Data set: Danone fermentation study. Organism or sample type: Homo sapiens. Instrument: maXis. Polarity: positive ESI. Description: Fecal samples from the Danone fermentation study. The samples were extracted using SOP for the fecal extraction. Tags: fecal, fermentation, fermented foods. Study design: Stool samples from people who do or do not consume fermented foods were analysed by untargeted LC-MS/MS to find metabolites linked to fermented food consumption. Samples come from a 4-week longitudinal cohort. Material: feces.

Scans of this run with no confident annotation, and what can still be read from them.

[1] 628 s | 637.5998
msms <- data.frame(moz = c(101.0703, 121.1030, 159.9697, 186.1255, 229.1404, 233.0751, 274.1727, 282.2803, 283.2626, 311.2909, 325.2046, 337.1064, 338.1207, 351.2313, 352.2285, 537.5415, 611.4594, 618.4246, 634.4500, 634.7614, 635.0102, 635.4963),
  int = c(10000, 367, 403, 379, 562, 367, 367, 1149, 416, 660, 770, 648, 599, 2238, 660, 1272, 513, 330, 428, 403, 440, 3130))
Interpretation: Likely inorganic or metal-containing ion. A better scan would help confirm this.

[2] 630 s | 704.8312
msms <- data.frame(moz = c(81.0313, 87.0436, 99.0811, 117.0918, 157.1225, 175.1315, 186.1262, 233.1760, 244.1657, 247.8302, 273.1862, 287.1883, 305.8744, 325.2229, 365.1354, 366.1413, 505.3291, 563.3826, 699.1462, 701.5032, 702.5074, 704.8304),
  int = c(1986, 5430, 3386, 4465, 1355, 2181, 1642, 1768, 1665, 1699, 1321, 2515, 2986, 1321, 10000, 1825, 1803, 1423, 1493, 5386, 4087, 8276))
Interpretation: By mass alone: 157.1225 C9H17O2+, 99.0811 C6H11O+, 87.0436 C4H7O2+.

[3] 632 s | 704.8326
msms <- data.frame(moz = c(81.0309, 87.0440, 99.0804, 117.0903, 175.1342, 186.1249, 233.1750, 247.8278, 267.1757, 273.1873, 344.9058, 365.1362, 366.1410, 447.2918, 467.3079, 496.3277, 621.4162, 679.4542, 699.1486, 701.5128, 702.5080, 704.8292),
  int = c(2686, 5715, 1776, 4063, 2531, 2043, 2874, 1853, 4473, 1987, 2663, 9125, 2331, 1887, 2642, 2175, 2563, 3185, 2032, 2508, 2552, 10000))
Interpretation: By mass alone: 99.0804 C6H11O+, 87.0440 C4H7O2+.

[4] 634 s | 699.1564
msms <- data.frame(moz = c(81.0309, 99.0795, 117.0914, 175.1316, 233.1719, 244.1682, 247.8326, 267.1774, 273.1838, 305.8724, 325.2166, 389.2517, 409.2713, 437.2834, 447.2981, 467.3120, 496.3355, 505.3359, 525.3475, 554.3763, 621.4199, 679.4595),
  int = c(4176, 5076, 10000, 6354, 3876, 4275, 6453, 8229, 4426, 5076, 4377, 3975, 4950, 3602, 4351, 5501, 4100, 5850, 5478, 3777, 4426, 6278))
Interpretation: By mass alone: 117.0914 C6H13O2+.

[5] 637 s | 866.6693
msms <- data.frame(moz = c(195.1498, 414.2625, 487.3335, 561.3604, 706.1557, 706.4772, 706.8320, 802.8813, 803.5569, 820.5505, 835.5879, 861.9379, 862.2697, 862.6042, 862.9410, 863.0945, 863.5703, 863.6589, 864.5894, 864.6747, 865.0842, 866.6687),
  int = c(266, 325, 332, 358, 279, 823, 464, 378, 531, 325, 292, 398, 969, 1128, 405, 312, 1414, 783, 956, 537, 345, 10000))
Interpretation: Best ion formula, uncertain: C48H93NNaO10+. This ion alone may not settle the call.

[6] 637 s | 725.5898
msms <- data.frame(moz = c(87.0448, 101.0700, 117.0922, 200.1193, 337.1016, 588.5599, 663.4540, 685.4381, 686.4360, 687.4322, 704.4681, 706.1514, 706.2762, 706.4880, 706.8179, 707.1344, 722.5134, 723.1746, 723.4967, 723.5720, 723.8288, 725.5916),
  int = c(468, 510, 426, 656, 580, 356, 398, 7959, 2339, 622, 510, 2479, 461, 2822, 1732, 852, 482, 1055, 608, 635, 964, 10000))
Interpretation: By mass alone: 101.0700 C4H9N2O+, 87.0448 C4H7O2+.

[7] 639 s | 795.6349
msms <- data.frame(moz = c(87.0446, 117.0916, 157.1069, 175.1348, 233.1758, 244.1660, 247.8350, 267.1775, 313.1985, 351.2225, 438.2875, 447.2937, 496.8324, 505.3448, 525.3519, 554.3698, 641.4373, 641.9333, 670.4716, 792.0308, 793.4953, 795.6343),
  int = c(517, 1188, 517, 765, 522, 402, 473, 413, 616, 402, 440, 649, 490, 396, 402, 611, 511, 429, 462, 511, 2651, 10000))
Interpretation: By mass alone: 117.0916 C6H13O2+, 87.0446 C4H7O2+.

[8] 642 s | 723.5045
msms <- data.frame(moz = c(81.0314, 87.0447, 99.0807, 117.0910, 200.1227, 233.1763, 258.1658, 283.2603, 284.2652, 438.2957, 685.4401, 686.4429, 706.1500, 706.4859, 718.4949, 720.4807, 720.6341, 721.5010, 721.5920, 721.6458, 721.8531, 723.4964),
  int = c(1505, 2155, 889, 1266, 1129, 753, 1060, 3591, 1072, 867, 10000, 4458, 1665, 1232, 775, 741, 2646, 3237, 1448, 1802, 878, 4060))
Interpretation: By mass alone: 117.0910 C6H13O2+, 99.0807 C6H11O+, 87.0447 C4H7O2+.

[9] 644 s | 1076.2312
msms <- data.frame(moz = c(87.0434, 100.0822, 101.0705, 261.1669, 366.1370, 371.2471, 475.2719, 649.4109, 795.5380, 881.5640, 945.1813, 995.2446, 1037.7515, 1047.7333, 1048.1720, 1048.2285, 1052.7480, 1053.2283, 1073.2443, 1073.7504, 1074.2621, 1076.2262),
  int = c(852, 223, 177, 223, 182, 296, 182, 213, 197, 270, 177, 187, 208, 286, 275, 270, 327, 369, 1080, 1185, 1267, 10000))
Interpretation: By mass alone: 101.0705 C4H9N2O+, 87.0434 C4H7O2+.

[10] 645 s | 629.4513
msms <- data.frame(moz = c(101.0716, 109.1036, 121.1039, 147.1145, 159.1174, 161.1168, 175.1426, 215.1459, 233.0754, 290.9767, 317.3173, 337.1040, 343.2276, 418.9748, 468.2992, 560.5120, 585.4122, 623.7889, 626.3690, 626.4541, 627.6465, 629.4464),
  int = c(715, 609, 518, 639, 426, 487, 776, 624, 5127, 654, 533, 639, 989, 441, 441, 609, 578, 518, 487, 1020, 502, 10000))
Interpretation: By mass alone: 159.1174 C12H15+, 101.0716 C4H9N2O+.

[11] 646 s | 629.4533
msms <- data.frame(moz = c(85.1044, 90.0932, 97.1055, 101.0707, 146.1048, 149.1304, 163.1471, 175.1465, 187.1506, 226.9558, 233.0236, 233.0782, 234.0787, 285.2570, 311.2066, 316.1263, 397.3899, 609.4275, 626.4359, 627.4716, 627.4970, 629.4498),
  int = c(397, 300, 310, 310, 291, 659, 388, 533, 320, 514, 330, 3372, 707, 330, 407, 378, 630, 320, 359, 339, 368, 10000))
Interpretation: Best ion formula, uncertain: C35H66O7P+.

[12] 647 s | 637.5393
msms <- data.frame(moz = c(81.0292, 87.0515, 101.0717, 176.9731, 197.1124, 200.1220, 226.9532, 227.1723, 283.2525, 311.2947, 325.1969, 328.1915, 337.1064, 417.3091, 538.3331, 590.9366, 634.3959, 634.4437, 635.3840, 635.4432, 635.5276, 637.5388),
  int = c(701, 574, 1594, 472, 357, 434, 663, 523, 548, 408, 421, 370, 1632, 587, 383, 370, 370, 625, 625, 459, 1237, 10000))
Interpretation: Likely inorganic or metal-containing ion. A better scan would help confirm this.

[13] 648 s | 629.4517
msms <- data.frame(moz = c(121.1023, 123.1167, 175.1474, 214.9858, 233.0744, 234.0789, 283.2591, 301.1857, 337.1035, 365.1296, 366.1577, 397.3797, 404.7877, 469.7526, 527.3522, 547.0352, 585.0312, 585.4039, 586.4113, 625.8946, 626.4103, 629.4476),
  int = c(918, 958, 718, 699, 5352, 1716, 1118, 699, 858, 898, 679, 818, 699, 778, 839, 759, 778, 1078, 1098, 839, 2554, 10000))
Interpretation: Best ion formula, uncertain: C37H61N2O6+. A better scan would help confirm this.

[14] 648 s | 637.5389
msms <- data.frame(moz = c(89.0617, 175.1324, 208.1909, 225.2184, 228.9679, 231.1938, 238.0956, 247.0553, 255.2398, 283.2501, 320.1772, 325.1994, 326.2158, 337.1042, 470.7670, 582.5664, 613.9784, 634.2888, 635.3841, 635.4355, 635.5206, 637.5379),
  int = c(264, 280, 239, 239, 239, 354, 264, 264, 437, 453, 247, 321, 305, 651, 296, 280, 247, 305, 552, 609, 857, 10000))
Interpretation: Likely inorganic or metal-containing ion. A better scan would help confirm this.

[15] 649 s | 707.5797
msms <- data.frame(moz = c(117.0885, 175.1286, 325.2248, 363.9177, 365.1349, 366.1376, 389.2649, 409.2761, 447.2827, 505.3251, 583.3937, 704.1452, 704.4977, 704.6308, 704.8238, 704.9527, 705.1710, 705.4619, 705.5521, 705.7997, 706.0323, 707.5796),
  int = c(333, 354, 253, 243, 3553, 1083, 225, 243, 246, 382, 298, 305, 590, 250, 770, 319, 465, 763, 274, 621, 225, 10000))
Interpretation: Not annotated.

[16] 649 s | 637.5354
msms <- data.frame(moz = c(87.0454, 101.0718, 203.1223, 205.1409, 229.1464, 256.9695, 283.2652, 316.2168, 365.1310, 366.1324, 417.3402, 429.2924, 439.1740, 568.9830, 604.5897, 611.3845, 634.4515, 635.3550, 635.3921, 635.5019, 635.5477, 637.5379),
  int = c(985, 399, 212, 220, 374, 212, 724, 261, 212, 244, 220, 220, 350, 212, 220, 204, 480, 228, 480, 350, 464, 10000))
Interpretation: Likely inorganic or metal-containing ion. A better scan would help confirm this.

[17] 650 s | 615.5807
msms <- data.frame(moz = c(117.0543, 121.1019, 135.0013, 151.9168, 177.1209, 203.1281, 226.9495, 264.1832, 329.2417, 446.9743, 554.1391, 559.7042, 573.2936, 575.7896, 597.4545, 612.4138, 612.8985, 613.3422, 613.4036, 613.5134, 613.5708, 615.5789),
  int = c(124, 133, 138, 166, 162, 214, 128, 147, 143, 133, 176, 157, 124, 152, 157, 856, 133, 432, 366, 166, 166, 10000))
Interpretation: Best ion formula, uncertain: C38H76N2NaO2+. This ion alone may not settle the call.

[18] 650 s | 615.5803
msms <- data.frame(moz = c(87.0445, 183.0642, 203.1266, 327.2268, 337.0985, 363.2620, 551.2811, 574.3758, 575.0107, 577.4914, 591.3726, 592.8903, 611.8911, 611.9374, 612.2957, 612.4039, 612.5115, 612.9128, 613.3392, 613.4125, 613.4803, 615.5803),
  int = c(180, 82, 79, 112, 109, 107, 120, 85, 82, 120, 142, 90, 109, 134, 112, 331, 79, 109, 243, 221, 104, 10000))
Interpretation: Best ion formula, uncertain: C38H76N2NaO2+. This ion alone may not settle the call.

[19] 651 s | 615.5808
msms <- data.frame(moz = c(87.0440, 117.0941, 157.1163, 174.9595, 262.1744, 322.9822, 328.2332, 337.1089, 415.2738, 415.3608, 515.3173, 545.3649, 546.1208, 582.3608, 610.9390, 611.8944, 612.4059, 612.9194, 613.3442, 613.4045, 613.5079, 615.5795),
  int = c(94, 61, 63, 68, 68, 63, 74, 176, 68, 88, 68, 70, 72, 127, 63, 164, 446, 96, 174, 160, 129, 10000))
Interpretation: Best ion formula, uncertain: C38H76N2NaO2+. This ion alone may not settle the call.

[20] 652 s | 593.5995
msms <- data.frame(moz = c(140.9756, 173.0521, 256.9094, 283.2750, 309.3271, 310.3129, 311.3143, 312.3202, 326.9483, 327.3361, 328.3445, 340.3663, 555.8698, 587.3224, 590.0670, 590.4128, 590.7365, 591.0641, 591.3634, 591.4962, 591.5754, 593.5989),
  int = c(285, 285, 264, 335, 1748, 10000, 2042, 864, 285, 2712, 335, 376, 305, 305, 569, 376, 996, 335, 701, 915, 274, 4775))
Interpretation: The ion is C38H77N2O2+. A better scan would help confirm this.

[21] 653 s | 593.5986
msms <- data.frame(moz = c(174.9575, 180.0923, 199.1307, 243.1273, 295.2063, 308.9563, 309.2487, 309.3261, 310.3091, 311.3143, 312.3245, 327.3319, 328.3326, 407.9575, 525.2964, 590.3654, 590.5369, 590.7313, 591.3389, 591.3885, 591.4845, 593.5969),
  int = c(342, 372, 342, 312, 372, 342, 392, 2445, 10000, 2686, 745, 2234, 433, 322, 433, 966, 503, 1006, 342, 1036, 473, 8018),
  annotation = c(NA, NA, NA, NA, NA, NA, NA, "C20H41N2+", "C20H40NO+", NA, "C20H42NO+", NA, NA, NA, NA, NA, NA, NA, NA, NA, NA, "C38H77N2O2+ precursor"))
Interpretation: Tentatively CCCCCCCCCCCCCCCCCC(=O)NCCNC(=O)CCCCCCCCCCCCCCCCC or a related isomer (C38H76N2O2, [M+H]+). A better scan would help confirm this.
Structure candidates for C38H76N2O2 [M+H]+, most likely first: CCCCCCCCCCCCCCCCCC(=O)NCCNC(=O)CCCCCCCCCCCCCCCCC 62%; CC(C)CCCCCCCCCCCCCCC(=O)NCCNC(=O)CCCCCCCCCCCCCCC(C)C 7%; other 31%

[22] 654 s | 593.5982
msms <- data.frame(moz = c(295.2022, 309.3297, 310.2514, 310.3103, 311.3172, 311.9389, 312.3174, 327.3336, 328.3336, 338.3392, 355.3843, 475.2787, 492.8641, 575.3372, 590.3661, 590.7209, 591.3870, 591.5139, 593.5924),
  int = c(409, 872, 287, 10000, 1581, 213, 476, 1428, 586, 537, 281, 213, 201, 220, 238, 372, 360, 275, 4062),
  annotation = c(NA, NA, NA, "C20H40NO+", NA, NA, NA, NA, NA, NA, NA, NA, NA, NA, NA, NA, NA, NA, "C38H77N2O2+ precursor"))
Interpretation: Tentatively CCCCCCCCCCCCCCCCCC(=O)NCCNC(=O)CCCCCCCCCCCCCCCCC or a related isomer (C38H76N2O2, [M+H]+). A better scan would help confirm this.
Structure candidates for C38H76N2O2 [M+H]+, most likely first: CCCCCCCCCCCCCCCCCC(=O)NCCNC(=O)CCCCCCCCCCCCCCCCC 62%; CC(C)CCCCCCCCCCCCCCC(=O)NCCNC(=O)CCCCCCCCCCCCCCC(C)C 7%; other 31%
